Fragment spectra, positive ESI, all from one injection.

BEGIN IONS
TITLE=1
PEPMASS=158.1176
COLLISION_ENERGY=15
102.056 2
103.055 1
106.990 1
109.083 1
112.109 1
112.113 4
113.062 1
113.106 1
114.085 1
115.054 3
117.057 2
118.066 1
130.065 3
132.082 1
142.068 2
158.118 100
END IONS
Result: Ion C8H16NO2+, likely [M+H]+ of C8H15NO2; structure open. Retention 7.1 min.

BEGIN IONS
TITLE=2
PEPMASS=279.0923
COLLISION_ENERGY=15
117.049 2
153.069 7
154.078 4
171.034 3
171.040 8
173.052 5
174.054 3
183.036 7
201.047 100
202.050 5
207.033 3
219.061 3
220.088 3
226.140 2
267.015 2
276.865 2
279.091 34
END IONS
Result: Tentatively Triphenylphosphine oxide, O=P(c1ccccc1)(c1ccccc1)c1ccccc1 (C18H15OP, [M+H]+). This scan alone may not settle the call. Retention 7.8 min.
Possible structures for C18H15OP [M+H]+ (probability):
  Triphenylphosphine oxide, O=P(c1ccccc1)(c1ccccc1)c1ccccc1 52%
  none of these 48%
Assigned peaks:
  m/z 279.091 precursor
  m/z 201.047 C12H10OP+ loss of C6H6

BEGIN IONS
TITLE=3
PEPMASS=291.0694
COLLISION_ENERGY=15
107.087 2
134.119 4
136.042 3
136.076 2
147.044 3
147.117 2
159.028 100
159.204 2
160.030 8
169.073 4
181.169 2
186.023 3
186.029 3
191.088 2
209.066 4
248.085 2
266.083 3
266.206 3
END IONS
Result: Tentative composition C10H12N4NaO5+. This spectrum alone may not be enough to confirm it. Retention 6.9 min.
Possible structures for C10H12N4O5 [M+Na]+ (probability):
  Inosine, O=c1nc[nH]c2c1ncn2C1OC(CO)C(O)C1O 43%
  Allopurinol riboside, OCC1OC(n2ncc3c(O)ncnc32)C(O)C1O 5%
  none of these 52%
Assigned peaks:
  m/z 169.073 C9H10N2Na+
  m/z 159.028 C5H4N4NaO+

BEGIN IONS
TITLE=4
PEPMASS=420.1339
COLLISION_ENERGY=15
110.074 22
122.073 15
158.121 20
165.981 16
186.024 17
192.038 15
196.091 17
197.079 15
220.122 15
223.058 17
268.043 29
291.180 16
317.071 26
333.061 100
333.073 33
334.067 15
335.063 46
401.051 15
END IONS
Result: Unassigned. Retention 7.0 min.

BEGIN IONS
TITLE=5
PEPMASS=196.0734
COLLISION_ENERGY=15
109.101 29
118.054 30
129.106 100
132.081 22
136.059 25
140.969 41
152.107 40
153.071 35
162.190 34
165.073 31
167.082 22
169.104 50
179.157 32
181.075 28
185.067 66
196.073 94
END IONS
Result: By mass alone: 132.081 C9H10N+. Retention 7.2 min.

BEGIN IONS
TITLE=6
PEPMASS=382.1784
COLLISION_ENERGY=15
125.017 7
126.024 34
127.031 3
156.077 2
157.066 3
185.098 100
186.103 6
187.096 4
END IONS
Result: Tentative formulas, best first: C18H28N3O4S+ 0.46. Retention 7.0 min.

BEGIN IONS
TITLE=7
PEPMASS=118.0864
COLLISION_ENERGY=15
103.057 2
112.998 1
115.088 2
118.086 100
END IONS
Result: Tentative composition C5H12NO2+. Retention 7.5 min.

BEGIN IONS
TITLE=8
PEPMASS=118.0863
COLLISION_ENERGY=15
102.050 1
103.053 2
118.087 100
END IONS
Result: Tentative composition C5H12NO2+. Possibly formed in the source. Retention 7.3 min.

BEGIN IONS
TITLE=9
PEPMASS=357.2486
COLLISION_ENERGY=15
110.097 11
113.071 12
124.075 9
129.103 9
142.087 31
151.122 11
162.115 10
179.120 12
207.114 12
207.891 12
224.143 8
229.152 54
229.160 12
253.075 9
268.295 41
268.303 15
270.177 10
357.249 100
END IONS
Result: By mass alone: 151.122 C9H15N2+, 142.087 C7H12NO2+, 129.103 C6H13N2O+, 113.071 C5H9N2O+, 110.097 C7H12N+. Retention 8.0 min.

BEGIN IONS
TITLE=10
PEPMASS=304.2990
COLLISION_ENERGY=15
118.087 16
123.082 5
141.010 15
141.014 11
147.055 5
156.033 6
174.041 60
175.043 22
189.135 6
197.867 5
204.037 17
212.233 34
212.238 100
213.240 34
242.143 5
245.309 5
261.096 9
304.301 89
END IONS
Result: [M]+ of C21H38N; a weak lead is Benzododecinium, CCCCCCCCCCCC[N+](C)(C)Cc1ccccc1 or something close to it. Some main peaks are unassigned, so the spectrum may be mixed. Retention 7.4 min.

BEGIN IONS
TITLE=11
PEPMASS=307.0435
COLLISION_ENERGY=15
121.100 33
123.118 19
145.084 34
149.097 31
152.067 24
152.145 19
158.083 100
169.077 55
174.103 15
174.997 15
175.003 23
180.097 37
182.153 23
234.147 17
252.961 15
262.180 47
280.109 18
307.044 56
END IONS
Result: Mass differences fit C5H8O4 to 175.003. Retention 6.8 min.

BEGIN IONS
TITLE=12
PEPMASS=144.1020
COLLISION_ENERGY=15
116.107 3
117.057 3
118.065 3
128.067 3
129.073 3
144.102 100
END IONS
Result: Tentative composition C7H14NO2+. This scan alone may not settle the call. Retention 7.4 min.

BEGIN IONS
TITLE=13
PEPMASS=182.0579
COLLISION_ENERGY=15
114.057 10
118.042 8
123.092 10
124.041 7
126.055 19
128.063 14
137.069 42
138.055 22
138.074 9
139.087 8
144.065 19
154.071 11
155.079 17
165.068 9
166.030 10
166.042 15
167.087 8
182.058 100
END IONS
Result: Tentative composition C7H13KNO2+. This ion alone may not settle the call. Some main peaks are unassigned, so the spectrum may be mixed. Retention 7.2 min.

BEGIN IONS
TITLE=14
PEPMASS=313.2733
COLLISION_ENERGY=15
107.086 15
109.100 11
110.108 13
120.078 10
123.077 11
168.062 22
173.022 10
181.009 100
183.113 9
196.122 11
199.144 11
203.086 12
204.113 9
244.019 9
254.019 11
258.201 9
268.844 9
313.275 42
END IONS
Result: Tentative composition C19H37O3+. This scan alone may not settle the call. Some main peaks are unassigned, so the spectrum may be mixed. The spectrum may be mixed. Retention 6.5 min.

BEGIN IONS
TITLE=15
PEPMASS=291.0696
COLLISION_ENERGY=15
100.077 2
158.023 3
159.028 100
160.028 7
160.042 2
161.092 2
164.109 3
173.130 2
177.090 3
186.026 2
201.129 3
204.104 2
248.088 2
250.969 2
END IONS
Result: Likely Inosine, O=c1nc[nH]c2c1ncn2C1OC(CO)C(O)C1O (C10H12N4O5, [M+Na]+). This scan alone may not settle the call. Retention 6.6 min.
Possible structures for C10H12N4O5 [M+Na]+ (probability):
  Inosine, O=c1nc[nH]c2c1ncn2C1OC(CO)C(O)C1O 88%
  none of these 12%
Assigned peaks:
  m/z 159.028 C5H4N4NaO+

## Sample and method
Instrument: Waters SYNAPT G2-S
